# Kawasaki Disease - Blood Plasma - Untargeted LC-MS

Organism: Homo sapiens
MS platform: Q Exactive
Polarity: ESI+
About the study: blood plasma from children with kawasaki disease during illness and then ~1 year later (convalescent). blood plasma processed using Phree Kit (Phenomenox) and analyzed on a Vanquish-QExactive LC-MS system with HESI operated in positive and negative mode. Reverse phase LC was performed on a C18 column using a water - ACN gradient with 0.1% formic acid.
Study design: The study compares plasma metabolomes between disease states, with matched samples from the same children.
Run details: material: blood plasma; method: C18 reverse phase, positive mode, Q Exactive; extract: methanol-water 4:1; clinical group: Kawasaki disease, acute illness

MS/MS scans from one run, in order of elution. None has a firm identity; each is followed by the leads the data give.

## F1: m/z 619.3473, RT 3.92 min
m/z 148.0736: 22.0 (C7H11NNaO+); m/z 184.0735: 2.8; m/z 202.0843: 88.6 (C10H13NNaO2+); m/z 315.1687: 100.0; m/z 327.1688: 21.8; m/z 619.3442: 2.5 (C33H48N4NaO6+ precursor)
[M+Na]+ of C33H48N4O6, probably Stercobilinogen, CCC1C(=O)NC(Cc2[nH]c(Cc3[nH]c(CC4NC(=O)C(C)C4CC)c(C)c3CCC(=O)O)c(CCC(=O)O)c2C)C1C.
Structure candidates for C33H48N4O6 [M+Na]+, most likely first: Stercobilinogen, CCC1C(=O)NC(Cc2[nH]c(Cc3[nH]c(CC4NC(=O)C(C)C4CC)c(C)c3CCC(=O)O)c(CCC(=O)O)c2C)C1C (77%); not listed (23%)

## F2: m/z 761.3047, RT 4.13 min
m/z 72.9881: 1.9; m/z 75.0823: 1.5; m/z 82.1093: 2.1; m/z 91.8834: 2.5; m/z 104.0593: 1.7; m/z 241.1346: 18.1 (C15H17N2O+); m/z 265.8596: 2.4; m/z 271.1442: 3.8; m/z 299.1396: 100.0 (C17H19N2O3+); m/z 441.7472: 2.0; m/z 457.1594: 4.1; m/z 475.1716: 34.4 (C23H27N2O9+); m/z 597.2097: 2.2; m/z 598.3286: 2.1; m/z 690.5587: 2.5; m/z 749.9395: 2.3
Ion C39H45N4O12+, likely [M+H]+ of C39H44N4O12; structure open.
Structure candidates for C39H44N4O12 [M+H]+, most likely first: Bilirubin glucuronide, C=CC1=C(C)C(=Cc2[nH]c(Cc3[nH]c(C=C4NC(=O)C(C)=C4C=C)c(C)c3CCC(=O)O)c(CCC(=O)OC3OC(C(=O)O)C(O)C(O)C3O)c2C)NC1=O (27%); mono(glucosyluronic acid)bilirubin, C=CC1=C(C)C(=Cc2[nH]c(Cc3[nH]c(C=C4NC(=O)C(C)=C4C=C)c(C)c3CCC(=O)OC3OC(C(=O)O)C(O)C(O)C3O)c(CCC(=O)O)c2C)NC1=O (24%); C=CC1=C(C)C(=Cc2[nH]c(Cc3[nH]c(C=C4NC(=O)C(C)=C4C=C)c(C)c3CCC(=O)OC3C(O)C(O)OC(C(=O)O)C3O)c(CCC(=O)O)c2C)NC1=O (6%); C=CC1=C(C)C(=Cc2[nH]c(Cc3[nH]c(C=C4NC(=O)C(C)=C4C=C)c(C)c3CCC(=O)O)c(CCC(=O)OC3C(O)C(O)OC(C(=O)O)C3O)c2C)NC1=O (6%); C=CC1=C(C)C(=Cc2[nH]c(Cc3[nH]c(C=C4NC(=O)C(C)=C4C=C)c(C)c3CCC(=O)O)c(CCC(=O)OC3C(O)OC(C(=O)O)C(O)C3O)c2C)NC1=O (4%); not listed (33%)

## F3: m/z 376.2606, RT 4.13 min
m/z 57.0704: 13.2 (C4H9+); m/z 204.9865: 3.5; m/z 209.1291: 9.6 (C11H17N2O2+); m/z 210.1107: 4.0; m/z 292.2037: 7.6 (C16H26N3O2+); m/z 293.1859: 10.4 (C16H25N2O3+); m/z 302.1575: 3.5; m/z 302.1866: 17.9 (C17H24N3O2+); m/z 376.2603: 100.0 (C21H34N3O3+ precursor)
[M+H]+ of C21H33N3O3, probably CC(C)(C)C(=O)Nc1cc(NC(=O)C(C)(C)C)cc(NC(=O)C(C)(C)C)c1.
Structure candidates for C21H33N3O3 [M+H]+, most likely first: CC(C)(C)C(=O)Nc1cc(NC(=O)C(C)(C)C)cc(NC(=O)C(C)(C)C)c1 (74%); not listed (26%)

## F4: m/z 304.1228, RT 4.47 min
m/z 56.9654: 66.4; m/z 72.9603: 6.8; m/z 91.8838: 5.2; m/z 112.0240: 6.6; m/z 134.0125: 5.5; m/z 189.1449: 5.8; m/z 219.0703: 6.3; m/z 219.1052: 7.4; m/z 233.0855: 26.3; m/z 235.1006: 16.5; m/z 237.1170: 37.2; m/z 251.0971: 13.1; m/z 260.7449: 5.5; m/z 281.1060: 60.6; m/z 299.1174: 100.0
Likely calcium adduct ion: CaC15H22NO3+.

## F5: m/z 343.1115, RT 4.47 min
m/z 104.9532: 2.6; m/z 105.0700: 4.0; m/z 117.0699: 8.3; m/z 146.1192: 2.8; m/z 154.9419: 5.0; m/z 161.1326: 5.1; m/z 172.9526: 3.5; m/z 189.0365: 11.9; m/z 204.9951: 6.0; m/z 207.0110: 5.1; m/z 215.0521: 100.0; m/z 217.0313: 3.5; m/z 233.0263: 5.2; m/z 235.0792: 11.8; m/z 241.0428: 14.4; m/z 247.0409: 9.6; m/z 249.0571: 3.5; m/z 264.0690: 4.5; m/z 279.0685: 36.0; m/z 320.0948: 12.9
By mass alone: 161.1326 C12H17+, 117.0699 C9H9+.

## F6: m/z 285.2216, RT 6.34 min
m/z 91.8848: 10.3; m/z 123.1171: 15.5 (C9H15+); m/z 147.0808: 18.8 (C10H11O+); m/z 147.1076: 6.6; m/z 197.1335: 10.4 (C15H17+); m/z 218.8682: 6.4; m/z 252.9542: 7.8; m/z 285.2219: 100.0 (C20H29O+ precursor)
Ion formula probably C20H29O+.
Structure candidates, most likely first: CC(C)c1cc2c(cc1O)C1(C)CCCC(C)(CO)C1CC2 as [M+H-H2O]+ (16%); 7-Dehydroabietanone, CC(C)c1ccc2c(c1)C(=O)CC1C(C)(C)CCCC21C as [M+H]+ (6%); CC(C1CC1)C1CCC2(C)c3cc(O)ccc3CC1C2C as [M+H]+ (5%); not listed (73%)

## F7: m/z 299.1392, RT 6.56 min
m/z 64.0665: 5.5; m/z 91.8824: 11.5; m/z 151.8974: 7.7; m/z 257.1273: 8.9 (C15H17N2O2+); m/z 271.1455: 32.3 (C16H19N2O2+); m/z 284.1151: 10.5 (C16H16N2O3+•); m/z 299.1394: 100.0 (C17H19N2O3+ precursor)
Ion formula probably C17H19N2O3+.
